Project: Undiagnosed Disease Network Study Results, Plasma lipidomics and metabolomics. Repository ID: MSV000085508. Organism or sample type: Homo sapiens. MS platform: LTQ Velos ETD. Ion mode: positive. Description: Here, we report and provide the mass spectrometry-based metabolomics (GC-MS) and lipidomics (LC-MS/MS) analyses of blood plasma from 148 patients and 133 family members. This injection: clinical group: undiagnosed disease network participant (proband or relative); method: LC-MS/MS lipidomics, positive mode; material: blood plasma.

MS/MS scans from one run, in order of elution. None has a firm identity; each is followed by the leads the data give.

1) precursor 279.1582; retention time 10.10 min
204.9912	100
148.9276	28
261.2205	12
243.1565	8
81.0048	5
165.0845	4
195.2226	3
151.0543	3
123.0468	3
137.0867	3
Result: Composition C16H23O4+; not identified further. A better scan would help confirm this. Much of the strong signal is not assigned to this ion.

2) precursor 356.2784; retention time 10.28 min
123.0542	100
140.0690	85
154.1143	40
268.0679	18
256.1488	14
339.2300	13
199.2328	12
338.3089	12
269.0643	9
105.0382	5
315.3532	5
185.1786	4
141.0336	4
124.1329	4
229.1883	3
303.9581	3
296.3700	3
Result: Ion formula probably C20H38NO4+. A better scan would help confirm this. Much of the strong signal is not assigned to this ion.

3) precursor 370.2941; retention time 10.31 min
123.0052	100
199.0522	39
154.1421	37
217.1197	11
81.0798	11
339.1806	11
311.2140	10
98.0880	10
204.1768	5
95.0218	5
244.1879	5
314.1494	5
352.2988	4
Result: Ion formula probably C21H40NO4+. A better scan would help confirm this. Much of the strong signal is not assigned to this ion.
